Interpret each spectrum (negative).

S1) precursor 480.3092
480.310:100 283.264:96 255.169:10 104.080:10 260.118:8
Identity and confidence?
Likely the lipid LPE 18:0 (C23H48NO7P, [M-H]-). It comes off at 4.4 min. Energy setting: 21.5.

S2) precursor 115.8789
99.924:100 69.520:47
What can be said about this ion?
Likely inorganic or metal-containing ion. This scan alone may not settle the call. The spectrum may be mixed. It comes off at 4.5 min. Energy setting: 21.5.

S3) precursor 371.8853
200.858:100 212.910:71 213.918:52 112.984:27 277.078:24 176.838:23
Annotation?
Likely inorganic or metal-containing ion. It comes off at 4.5 min. Energy setting: 21.5.

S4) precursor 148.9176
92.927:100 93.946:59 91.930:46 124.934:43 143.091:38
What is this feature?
Likely inorganic or metal-containing ion. It comes off at 4.5 min. Energy setting: 21.5.

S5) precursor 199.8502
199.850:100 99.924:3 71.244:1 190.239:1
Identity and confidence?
Likely inorganic or metal-containing ion. This scan alone may not settle the call. It comes off at 4.5 min. Energy setting: 21.5.

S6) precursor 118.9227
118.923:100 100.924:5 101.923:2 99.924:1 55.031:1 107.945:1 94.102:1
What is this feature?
Likely inorganic or metal-containing ion. It comes off at 4.5 min. Energy setting: 21.5.

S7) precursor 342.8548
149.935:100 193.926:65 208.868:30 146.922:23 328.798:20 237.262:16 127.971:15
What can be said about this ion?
Likely inorganic or metal-containing ion. This scan alone may not settle the call. It comes off at 4.5 min. Energy setting: 21.5.

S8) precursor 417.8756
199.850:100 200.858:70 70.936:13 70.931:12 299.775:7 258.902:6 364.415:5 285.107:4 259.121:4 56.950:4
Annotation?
Likely inorganic or metal-containing ion. It comes off at 4.5 min. Energy setting: 21.5.

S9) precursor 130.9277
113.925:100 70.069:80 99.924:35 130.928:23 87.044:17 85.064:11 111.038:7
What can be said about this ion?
Likely inorganic or metal-containing ion. It comes off at 4.6 min. Energy setting: 21.5.

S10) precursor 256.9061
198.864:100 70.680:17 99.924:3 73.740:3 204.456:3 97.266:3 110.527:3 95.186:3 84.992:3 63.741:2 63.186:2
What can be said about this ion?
Likely inorganic or metal-containing ion. This scan alone may not settle the call. It comes off at 4.6 min. Energy setting: 21.5.

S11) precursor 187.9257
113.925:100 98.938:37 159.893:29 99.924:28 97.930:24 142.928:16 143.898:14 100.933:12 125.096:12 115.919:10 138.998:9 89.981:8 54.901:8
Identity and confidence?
Likely inorganic or metal-containing ion. It comes off at 4.6 min. Energy setting: 21.5.

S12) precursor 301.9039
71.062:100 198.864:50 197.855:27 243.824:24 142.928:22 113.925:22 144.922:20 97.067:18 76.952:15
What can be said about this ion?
Likely inorganic or metal-containing ion. This scan alone may not settle the call. It comes off at 4.6 min. Energy setting: 21.5.

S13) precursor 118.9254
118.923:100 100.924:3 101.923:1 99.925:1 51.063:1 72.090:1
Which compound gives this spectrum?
Likely inorganic or metal-containing ion. It comes off at 4.6 min. Energy setting: 21.5.

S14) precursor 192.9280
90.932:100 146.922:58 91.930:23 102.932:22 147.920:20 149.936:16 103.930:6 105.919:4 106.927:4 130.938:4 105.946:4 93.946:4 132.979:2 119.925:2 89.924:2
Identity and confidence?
Likely inorganic or metal-containing ion. It comes off at 4.6 min. Energy setting: 21.5.

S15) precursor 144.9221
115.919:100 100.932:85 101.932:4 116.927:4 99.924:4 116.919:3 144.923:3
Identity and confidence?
Likely inorganic or metal-containing ion. It comes off at 4.6 min. Energy setting: 21.5.

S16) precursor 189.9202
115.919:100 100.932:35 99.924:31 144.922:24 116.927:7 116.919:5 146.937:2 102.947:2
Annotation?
Likely inorganic or metal-containing ion. It comes off at 4.6 min. Energy setting: 21.5.

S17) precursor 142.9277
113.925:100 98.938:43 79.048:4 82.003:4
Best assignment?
Likely inorganic or metal-containing ion. It comes off at 4.6 min. Energy setting: 21.5.

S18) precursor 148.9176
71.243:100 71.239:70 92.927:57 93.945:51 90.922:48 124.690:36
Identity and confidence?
Likely inorganic or metal-containing ion. It comes off at 4.7 min. Energy setting: 21.5.

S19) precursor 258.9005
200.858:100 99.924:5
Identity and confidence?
Likely inorganic or metal-containing ion. This scan alone may not settle the call. It comes off at 4.7 min. Energy setting: 21.5.

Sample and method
Sample origin: Solanum lycopersicum
MS platform: Thermo Q Exactive Plus Orbitrap
Sample: extract: isopropanol/chloroform/methanol lipid extraction; strain: Moneymaker; method: C30 reversed phase, negative mode; material: roots; treatment: control (no waterlogging); chromatography: Reversed phase; Thermo Accucore C30 (150 x 2.1mm,2.6um)
Study: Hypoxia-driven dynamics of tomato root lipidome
